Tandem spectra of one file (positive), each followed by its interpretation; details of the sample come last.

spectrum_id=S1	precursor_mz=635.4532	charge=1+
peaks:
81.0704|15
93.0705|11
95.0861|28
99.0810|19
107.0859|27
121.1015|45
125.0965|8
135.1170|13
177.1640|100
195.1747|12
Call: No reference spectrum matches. No confident formula. Small ions: 135.1170 C10H15+, 125.0965 C8H13O+, 107.0859 C8H11+, 99.0810 C6H11O+, 95.0861 C7H11+, 93.0705 C7H9+, 81.0704 C6H9+. It comes off at 6.9 min.

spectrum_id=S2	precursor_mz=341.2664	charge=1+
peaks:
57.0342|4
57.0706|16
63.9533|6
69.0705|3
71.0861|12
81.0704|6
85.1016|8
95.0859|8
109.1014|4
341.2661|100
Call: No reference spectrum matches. No confident formula. Small ions: 109.1014 C8H13+, 95.0859 C7H11+, 85.1016 C6H13+, 81.0704 C6H9+, 71.0861 C5H11+. It comes off at 6.8 min.

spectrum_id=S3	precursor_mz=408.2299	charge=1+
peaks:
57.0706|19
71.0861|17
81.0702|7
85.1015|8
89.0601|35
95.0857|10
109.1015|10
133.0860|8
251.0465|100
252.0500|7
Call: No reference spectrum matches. No confident formula. Small ions: 133.0860 C6H13O3+, 109.1015 C8H13+, 95.0857 C7H11+, 89.0601 C4H9O2+, 85.1015 C6H13+, 81.0702 C6H9+, 71.0861 C5H11+. It comes off at 6.8 min.

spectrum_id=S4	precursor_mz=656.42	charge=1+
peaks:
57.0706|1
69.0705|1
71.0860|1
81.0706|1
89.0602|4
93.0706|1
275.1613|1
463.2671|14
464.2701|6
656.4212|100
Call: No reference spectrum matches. No confident formula. Small ions: 89.0602 C4H9O2+, 71.0860 C5H11+. It comes off at 7.1 min.

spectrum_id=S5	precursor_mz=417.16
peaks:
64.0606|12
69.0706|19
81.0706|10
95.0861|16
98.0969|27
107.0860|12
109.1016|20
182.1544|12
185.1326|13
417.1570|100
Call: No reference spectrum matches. No confident formula. Small ions: 109.1016 C8H13+, 107.0860 C8H11+, 98.0969 C6H12N+, 95.0861 C7H11+. It comes off at 6.9 min.

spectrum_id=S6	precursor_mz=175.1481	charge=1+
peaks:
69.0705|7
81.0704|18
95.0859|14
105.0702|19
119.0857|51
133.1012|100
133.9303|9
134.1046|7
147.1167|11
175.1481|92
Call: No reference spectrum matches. No confident formula. Small ions: 147.1167 C11H15+, 133.1012 C10H13+, 119.0857 C9H11+, 105.0702 C8H9+, 95.0859 C7H11+, 81.0704 C6H9+. It comes off at 7.1 min.

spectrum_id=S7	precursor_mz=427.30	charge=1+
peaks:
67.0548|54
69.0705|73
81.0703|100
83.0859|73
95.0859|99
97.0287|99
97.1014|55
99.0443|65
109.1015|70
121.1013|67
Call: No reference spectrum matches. No confident formula. Small ions: 109.1015 C8H13+, 99.0443 C5H7O2+, 97.1014 C7H13+, 97.0287 C5H5O2+, 95.0859 C7H11+, 83.0859 C6H11+, 81.0703 C6H9+, 69.0705 C5H9+. It comes off at 6.9 min.

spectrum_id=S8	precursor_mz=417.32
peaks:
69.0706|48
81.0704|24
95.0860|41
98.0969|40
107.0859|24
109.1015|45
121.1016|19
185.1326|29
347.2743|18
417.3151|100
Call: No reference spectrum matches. No confident formula. Small ions: 109.1015 C8H13+, 107.0859 C8H11+, 98.0969 C6H12N+, 95.0860 C7H11+, 81.0704 C6H9+. It comes off at 6.9 min.

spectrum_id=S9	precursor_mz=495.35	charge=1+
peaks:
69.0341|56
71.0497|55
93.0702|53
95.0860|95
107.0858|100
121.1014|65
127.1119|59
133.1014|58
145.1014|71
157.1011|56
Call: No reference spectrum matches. No confident formula. Small ions: 157.1011 C12H13+, 145.1014 C11H13+, 133.1014 C10H13+, 127.1119 C8H15O+, 107.0858 C8H11+, 95.0860 C7H11+, 93.0702 C7H9+, 71.0497 C4H7O+. It comes off at 7.3 min.

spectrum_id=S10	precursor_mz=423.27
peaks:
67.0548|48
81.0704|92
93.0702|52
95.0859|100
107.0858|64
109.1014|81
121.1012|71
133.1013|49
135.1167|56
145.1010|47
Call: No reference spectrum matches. No confident formula. Small ions: 145.1010 C11H13+, 135.1167 C10H15+, 133.1013 C10H13+, 109.1014 C8H13+, 107.0858 C8H11+, 95.0859 C7H11+, 93.0702 C7H9+, 81.0704 C6H9+, 67.0548 C5H7+. It comes off at 7.1 min.

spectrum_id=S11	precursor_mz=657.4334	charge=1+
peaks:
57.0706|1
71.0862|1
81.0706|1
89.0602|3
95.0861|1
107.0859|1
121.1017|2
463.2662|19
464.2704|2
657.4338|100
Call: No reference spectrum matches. No confident formula. Small ions: 89.0602 C4H9O2+. It comes off at 6.9 min.

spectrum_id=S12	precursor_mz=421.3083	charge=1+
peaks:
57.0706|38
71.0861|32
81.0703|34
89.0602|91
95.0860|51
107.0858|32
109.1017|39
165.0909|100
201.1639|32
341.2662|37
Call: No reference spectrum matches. No confident formula. Small ions: 109.1017 C8H13+, 107.0858 C8H11+, 95.0860 C7H11+, 89.0602 C4H9O2+, 81.0703 C6H9+, 71.0861 C5H11+. It comes off at 7.3 min.

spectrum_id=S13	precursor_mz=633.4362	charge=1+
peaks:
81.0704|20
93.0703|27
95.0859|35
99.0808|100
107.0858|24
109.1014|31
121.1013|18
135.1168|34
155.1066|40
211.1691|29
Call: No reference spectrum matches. No confident formula. Small ions: 155.1066 C9H15O2+, 135.1168 C10H15+, 109.1014 C8H13+, 107.0858 C8H11+, 99.0808 C6H11O+, 95.0859 C7H11+, 93.0703 C7H9+, 81.0704 C6H9+. It comes off at 7.4 min.

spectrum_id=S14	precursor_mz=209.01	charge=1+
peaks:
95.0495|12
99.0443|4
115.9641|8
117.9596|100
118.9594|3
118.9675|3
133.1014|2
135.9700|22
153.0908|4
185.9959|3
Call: Likely inorganic or metal-containing ion. Confidence 0.80. It comes off at 6.9 min.

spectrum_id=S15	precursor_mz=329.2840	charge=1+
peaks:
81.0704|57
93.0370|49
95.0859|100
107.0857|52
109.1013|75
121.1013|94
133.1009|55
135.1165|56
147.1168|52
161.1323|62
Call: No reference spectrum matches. No confident formula. Small ions: 161.1323 C12H17+, 147.1168 C11H15+, 109.1013 C8H13+, 107.0857 C8H11+, 95.0859 C7H11+, 81.0704 C6H9+. It comes off at 6.7 min.

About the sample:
Organism: Euphorbiaceae
Mass spectrometer: Q-Exactive Plus
Preparation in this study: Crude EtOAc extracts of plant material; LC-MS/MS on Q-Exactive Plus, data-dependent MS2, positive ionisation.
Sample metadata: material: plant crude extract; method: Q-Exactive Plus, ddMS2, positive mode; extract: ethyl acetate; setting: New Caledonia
Title: New Caledonian Euphorbiaceae part2
